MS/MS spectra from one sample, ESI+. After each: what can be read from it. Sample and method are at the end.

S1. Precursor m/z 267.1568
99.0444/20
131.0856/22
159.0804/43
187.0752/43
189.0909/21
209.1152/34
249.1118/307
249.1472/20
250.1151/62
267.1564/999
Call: Composition C13H24NaO4+; not identified further. A better scan would help confirm this. Observed at 143 s.

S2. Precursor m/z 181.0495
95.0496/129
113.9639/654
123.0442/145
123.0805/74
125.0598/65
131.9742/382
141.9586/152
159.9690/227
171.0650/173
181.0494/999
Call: Composition C9H9O4+; not identified further. May be an in-source fragment. Some main peaks are unassigned, so the spectrum may be mixed. Observed at 144 s.

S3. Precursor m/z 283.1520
95.0496/95 = C6H7O+
99.0445/156 = C5H7O2+
121.0287/174 = C7H5O2+
123.0419/366 = C5H8NaO2+
165.0898/146 = C8H14NaO2+
225.1111/149 = C10H18NaO4+ (loss of C3H6O)
251.1253/864 = C12H20NaO4+ (loss of CH4O)
252.1287/148
265.1420/244 = C13H22NaO4+ (loss of H2O)
283.1512/999 = C13H24NaO5+ precursor
Call: Tentative composition C13H24NaO5+. A better scan would help confirm this. Confidence 0.72. Observed at 144 s.

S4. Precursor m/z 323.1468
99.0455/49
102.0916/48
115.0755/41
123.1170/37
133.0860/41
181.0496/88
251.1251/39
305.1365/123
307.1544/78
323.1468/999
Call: Tentative composition C15H24NaO6+. A better scan would help confirm this. Observed at 145 s.

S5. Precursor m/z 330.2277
127.0755/307 = C7H11O2+
137.0598/703 = C8H9O2+
151.0753/999 = C9H11O2+
163.0752/297 = C10H11O2+
189.0910/323
227.1067/344
253.0860/300
255.1010/339
287.1275/411
330.2260/291 = C17H32NO5+ precursor
Call: Tentative composition C17H32NO5+. Confidence 0.67. Observed at 148 s.

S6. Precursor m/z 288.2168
81.0706/429 = C6H9+
99.0444/392 = C5H7O2+
102.0918/377
123.1171/534 = C9H15+
137.0598/486 = C8H9O2+
156.1018/764 = C8H14NO2+
181.0494/999
207.1378/702 = C13H19O2+ (loss of C2H11NO2)
209.1535/390 = C13H21O2+ (loss of C2H9NO2)
225.1482/614 = C13H21O3+ (loss of C2H9NO)
Call: Tentative composition C15H30NO4+. Confidence 0.62. Observed at 148 s.

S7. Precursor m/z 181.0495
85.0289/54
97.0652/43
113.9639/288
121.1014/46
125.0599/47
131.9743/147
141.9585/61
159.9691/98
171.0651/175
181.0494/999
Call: Composition C9H9O4+; not identified further. Observed at 149 s.

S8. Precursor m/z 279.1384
171.1255/114
211.0752/175 = C14H11O2+ (loss of C5H8)
219.0808/72 = C16H11O+ (loss of C3H8O)
223.0753/101 = C15H11O2+ (loss of C4H8)
225.0908/117 = C15H13O2+ (loss of C4H6)
237.0908/308 = C16H13O2+ (loss of C3H6)
238.0952/75
261.1274/311 = C19H17O+ (loss of H2O)
262.1309/68
279.1385/999 = C19H19O2+ precursor
Call: C19H19O2+; most likely C19H18O2 as [M+H]+. No structure assigned. Confidence 0.87. Observed at 149 s.
Candidates for C19H18O2 [M+H]+, with the chance of each: Oc1ccc2cc1-c1cc(ccc1O)CCC=CC=CC2, p=0.25; other, p=0.75

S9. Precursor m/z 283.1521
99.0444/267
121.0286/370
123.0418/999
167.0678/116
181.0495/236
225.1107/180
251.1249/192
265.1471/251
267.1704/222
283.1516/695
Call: Fragments with one fitting formula: 99.0444 C5H7O2+. Formula: undetermined. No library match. Observed at 150 s.

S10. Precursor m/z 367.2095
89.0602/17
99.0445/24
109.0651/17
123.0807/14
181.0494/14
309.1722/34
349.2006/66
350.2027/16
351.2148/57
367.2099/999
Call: Tentative composition C20H31O6+. A better scan would help confirm this. Observed at 156 s.

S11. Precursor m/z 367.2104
99.0444/38 = C5H7O2+
183.1016/22 = C10H15O3+
218.1286/107
236.1390/260
237.1460/30 = C12H22NaO3+
251.1247/26 = C12H20NaO4+
309.1664/57 = C15H26NaO5+ (loss of C3H6O)
315.0859/65
349.2023/63
367.2097/999 = C18H32NaO6+ precursor
Call: C18H32NaO6+; most likely C18H32O6 as [M+Na]+. No structure assigned. A better scan would help confirm this. Confidence 0.79. Observed at 163 s.
Candidates for C18H32O6 [M+Na]+, with the chance of each: delta14-9-PhytoF, CCC(O)C=CC(O)C1CC(O)C(CCCCCCCC(=O)O)O1, p=0.10; delta10-13-PhytoF, CCC1OC(C(O)C=CC(O)CCCCCCCC(=O)O)CC1O, p=0.04; delta14-10-PhytoF, CCC(O)C=CC1OC(C(O)CCCCCCCC(=O)O)CC1O, p=0.04; FA 18:2+4O, CCC(O)C1CC(O)C(C=CC(O)CCCCCCCC(=O)O)O1, p=0.04; CCC(O)C1CC(O)C(CC=CCC(O)CCCCCC(=O)O)O1, p=0.03; other, p=0.75

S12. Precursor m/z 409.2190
95.0505/13
99.0445/17 = C5H7O2+
109.0651/16 = C7H9O+
125.0977/16
167.0724/18
351.1875/12
391.2091/115 = C20H32NaO6+ (loss of H2O)
392.2117/23
393.2289/12
409.2195/999 = C20H34NaO7+ precursor
Call: Tentative composition C20H34NaO7+. A better scan would help confirm this. Confidence 0.81. Observed at 164 s.

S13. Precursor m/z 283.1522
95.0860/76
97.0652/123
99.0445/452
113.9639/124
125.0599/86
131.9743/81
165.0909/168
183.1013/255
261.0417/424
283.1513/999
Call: Fragments with one fitting formula: 99.0445 C5H7O2+, 97.0652 C6H9O+, 95.0860 C7H11+. Formula: undetermined. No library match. Observed at 166 s.

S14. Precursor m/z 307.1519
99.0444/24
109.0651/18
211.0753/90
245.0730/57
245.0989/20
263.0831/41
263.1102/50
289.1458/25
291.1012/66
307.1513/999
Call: Composition C15H24NaO5+; not identified further. A better scan would help confirm this. Observed at 168 s.

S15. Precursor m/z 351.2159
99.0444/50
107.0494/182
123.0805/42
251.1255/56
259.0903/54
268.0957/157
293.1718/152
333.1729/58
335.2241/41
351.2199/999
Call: Fragments with one fitting formula: 123.0805 C8H11O+, 107.0494 C7H7O+, 99.0444 C5H7O2+. Formula: undetermined. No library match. Observed at 169 s.

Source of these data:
Listed for the study as a whole: Homo sapiens, environmental samples
Instrument: Orbitrap (Q-Exactive)
Preparation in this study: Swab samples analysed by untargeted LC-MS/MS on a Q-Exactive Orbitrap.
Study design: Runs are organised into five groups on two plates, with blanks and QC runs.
Material: swab
